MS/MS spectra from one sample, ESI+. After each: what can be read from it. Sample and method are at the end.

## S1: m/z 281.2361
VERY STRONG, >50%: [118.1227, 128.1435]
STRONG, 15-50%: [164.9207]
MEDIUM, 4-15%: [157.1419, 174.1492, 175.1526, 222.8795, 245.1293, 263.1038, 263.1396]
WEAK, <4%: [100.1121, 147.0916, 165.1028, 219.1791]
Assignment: By mass alone: 118.1227 C6H16NO+. No formula scored well. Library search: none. Retention time: 42 s.

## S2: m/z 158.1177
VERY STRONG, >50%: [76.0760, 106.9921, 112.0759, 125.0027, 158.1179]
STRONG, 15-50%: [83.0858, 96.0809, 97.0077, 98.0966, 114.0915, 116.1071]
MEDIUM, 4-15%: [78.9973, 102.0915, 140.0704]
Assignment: Composition C8H16NO2+; not identified further. Retention time: 92 s.
Annotated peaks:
- 76.0760 = C3H10NO+
- 83.0858 = C6H11+
- 96.0809 = C6H10N+
- 98.0966 = C6H12N+
- 102.0915 = C5H12NO+
- 112.0759 = C6H10NO+
- 114.0915 = C6H12NO+
- 116.1071 = C6H14NO+
- 158.1179 = precursor

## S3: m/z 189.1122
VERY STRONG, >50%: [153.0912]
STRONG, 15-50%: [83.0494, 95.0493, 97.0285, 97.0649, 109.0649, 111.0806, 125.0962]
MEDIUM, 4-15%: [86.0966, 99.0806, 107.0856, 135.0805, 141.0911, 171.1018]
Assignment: Precursor loses H2O to 171.1018, 2 H2O to 153.0912, 3 H2O to 135.0805, CH2O2 + H2O to 125.0962. By mass alone: 171.1018 C9H15O3+, 141.0911 C8H13O2+, 125.0962 C8H13O+, 111.0806 C7H11O+, 99.0806 C6H11O+, 97.0649 C6H9O+, 86.0966 C5H12N+, 83.0494 C5H7O+. No formula scored well. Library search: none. Retention time: 95 s.

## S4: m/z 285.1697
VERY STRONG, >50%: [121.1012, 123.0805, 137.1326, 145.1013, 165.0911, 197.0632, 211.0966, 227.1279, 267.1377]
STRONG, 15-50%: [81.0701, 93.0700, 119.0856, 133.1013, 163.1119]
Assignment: Likely formula C15H24O5 ([M+H]+, ion C15H25O5+). Retention time: 374 s.
Annotated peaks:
- 81.0701 = C6H9+
- 93.0700 = C7H9+
- 119.0856 = C9H11+
- 133.1013 = C10H13+
- 137.1326 = C10H17+
- 145.1013 = C11H13+
- 163.1119 = C11H15O+
- 165.0911 = C10H13O2+
- 211.0966 = C11H15O4+
- 227.1279 = C12H19O4+

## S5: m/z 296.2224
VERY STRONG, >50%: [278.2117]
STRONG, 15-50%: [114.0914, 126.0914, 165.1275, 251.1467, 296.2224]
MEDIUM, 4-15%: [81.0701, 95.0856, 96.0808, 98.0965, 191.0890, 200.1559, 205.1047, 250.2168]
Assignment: Composition C17H30NO3+; not identified further. A better scan would help confirm this. Retention time: 563 s.
Annotated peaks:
- 81.0701 = C6H9+
- 95.0856 = C7H11+
- 96.0808 = C6H10N+
- 98.0965 = C6H12N+
- 114.0914 = C6H12NO+
- 126.0914 = C7H12NO+
- 165.1275 = C11H17O+
- 250.2168 = C16H28NO+
- 278.2117 = C17H28NO2+
- 296.2224 = precursor

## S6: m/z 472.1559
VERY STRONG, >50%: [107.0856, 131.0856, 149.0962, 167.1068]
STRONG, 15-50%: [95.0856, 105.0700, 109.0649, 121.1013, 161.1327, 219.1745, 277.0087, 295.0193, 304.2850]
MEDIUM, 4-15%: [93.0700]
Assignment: By mass alone: 167.1068 C10H15O2+, 161.1327 C12H17+, 149.0962 C10H13O+, 131.0856 C10H11+, 109.0649 C7H9O+, 107.0856 C8H11+, 105.0700 C8H9+, 95.0856 C7H11+, 93.0700 C7H9+. Tentative formulas, best first: C19H26N3O11+, score 0.44; C28H23FNO5+, score 0.10. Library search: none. Retention time: 584 s.

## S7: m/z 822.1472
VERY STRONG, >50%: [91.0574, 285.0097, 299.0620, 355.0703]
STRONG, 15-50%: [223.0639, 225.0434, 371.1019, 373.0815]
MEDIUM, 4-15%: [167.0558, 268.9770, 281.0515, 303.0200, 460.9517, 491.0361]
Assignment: Likely siloxane background ion. Retention time: 711 s.

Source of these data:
Source given for the study: environmental samples
Mass spectrometer: Q Exactive
Study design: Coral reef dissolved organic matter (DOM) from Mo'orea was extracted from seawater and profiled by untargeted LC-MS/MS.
Material: seawater DOM (PPL extract)
Method: Q Exactive LC-MS/MS, PPL extract
Setting: coral reef, Mo'orea
Project: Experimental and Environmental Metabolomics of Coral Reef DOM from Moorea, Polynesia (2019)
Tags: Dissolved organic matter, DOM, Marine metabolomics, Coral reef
